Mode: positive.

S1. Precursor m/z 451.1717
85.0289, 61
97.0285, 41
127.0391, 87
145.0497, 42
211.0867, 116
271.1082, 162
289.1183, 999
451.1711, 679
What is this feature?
Ranked ion formulas (unconfirmed): C21H27N2O9+ (86% of fragment height). Top candidate: [M+H]+ of C21H26N2O9. Under C21H27N2O9+: fragment formulas: 289.1183 C15H17N2O4+, 271.1082 C15H15N2O3+, 211.0867 C13H11N2O+, 145.0497 C6H9O4+, 97.0285 C5H5O2+, 85.0289 C4H5O2+. Losses from the precursor: C6H10O5 to 289.1183, C6H12O6 to 271.1082. Observed at 3.4 min.

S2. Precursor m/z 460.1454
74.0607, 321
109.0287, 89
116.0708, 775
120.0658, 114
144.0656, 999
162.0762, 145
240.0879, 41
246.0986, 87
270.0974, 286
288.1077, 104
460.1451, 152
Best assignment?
Ion C19H26NO12+, likely [M+H]+ of C19H25NO12; structure open. Confidence 0.87. Observed at 3.5 min.
Assigned peaks: 74.0607 C3H8NO+ | 109.0287 C6H5O2+ | 116.0708 C5H10NO2+ | 120.0658 C4H10NO3+ | 144.0656 C6H10NO3+ | 162.0762 C6H12NO4+ | 270.0974 C12H16NO6+ | 288.1077 C12H18NO7+ | 460.1451 precursor

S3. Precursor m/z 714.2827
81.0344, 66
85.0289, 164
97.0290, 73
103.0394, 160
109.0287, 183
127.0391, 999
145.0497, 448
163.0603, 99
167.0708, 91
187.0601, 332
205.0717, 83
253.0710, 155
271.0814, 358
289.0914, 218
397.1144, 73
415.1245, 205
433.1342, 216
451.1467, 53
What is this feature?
Low-mass fragments fit 167.0708 C9H11O3+, 163.0603 C6H11O5+, 145.0497 C6H9O4+, 109.0287 C6H5O2+, 103.0394 C4H7O3+, 97.0290 C5H5O2+, 85.0289 C4H5O2+. Observed at 3.6 min.

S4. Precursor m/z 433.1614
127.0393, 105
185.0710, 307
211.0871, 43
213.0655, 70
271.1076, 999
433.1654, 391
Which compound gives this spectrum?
Ranked ion formulas (unconfirmed): C21H25N2O8+ (87% of fragment height). Top candidate: [M+H]+ of C21H24N2O8. Under C21H25N2O8+: assigned ions: 271.1076 C15H15N2O3+, 213.0655 C12H9N2O2+, 211.0871 C13H11N2O+, 185.0710 C11H9N2O+. Losses from the precursor: C6H10O5 to 271.1076. Observed at 3.8 min.

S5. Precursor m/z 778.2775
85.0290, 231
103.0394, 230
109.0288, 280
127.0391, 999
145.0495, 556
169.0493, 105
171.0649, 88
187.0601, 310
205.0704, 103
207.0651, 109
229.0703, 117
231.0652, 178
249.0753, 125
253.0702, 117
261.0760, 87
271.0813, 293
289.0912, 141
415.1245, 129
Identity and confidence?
Ion C33H48NO20+, likely [M+NH4]+ of C33H44O20; structure open. Confidence 0.86. Observed at 4.0 min.
Assigned peaks: 85.0290 C4H5O2+ | 103.0394 C4H7O3+ | 109.0288 C6H5O2+ | 145.0495 C6H9O4+ | 169.0493 C8H9O4+ | 171.0649 C8H11O4+ | 187.0601 C8H11O5+ | 205.0704 C8H13O6+ | 207.0651 C11H11O4+ | 229.0703 C10H13O6+ | 231.0652 C13H11O4+ | 249.0753 C13H13O5+ | 253.0702 C12H13O6+ | 261.0760 C14H13O5+ | 271.0813 C12H15O7+ | 289.0912 C12H17O8+ | 415.1245 C18H23O11+

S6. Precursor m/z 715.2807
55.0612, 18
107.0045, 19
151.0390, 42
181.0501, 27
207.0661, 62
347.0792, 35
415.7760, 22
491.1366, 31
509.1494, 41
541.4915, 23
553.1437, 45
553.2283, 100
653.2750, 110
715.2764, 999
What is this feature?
Ion C31H48NaO17+, likely [M+Na]+ of C31H48O17; structure open. Another ion of the same compound would help confirm this. Confidence 0.78. Observed at 4.3 min.
Assigned peaks: 151.0390 C8H7O3+ | 181.0501 C9H9O4+ | 207.0661 C11H11O4+ | 491.1366 C18H28NaO14+ | 553.2283 C27H37O12+ | 715.2764 precursor

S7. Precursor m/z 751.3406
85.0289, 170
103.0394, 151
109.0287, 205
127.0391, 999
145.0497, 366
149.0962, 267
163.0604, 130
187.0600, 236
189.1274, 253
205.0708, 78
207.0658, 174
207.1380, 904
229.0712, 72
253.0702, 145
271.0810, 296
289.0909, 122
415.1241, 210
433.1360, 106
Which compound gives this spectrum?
Ranked ion formulas (unconfirmed): C34H55O18+ (100% of fragment height). Top candidate: [M+H]+ of C34H54O18. Under C34H55O18+: peaks explained: 433.1360 C18H25O12+, 415.1241 C18H23O11+, 289.0909 C12H17O8+, 271.0810 C12H15O7+, 253.0702 C12H13O6+, 229.0712 C10H13O6+, 207.1380 C13H19O2+, 207.0658 C11H11O4+, 205.0708 C8H13O6+, 189.1274 C13H17O+, 187.0600 C8H11O5+, 163.0604 C6H11O5+, 149.0962 C10H13O+, 145.0497 C6H9O4+, 109.0287 C6H5O2+, 103.0394 C4H7O3+, 85.0289 C4H5O2+. Observed at 4.3 min.

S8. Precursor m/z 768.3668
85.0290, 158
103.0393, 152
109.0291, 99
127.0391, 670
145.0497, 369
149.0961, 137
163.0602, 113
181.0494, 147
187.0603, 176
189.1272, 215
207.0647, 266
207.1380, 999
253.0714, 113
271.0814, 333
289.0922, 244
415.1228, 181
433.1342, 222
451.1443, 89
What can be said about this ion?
Low-mass fragments fit 163.0602 C6H11O5+, 149.0961 C10H13O+, 145.0497 C6H9O4+, 109.0291 C6H5O2+, 103.0393 C4H7O3+, 85.0290 C4H5O2+. Observed at 4.3 min.

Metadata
Sample origin: Clusia rosea
Acquired on: Orbitrap Fusion
Material: leaf
Setting: botanical garden, adult live plants
Data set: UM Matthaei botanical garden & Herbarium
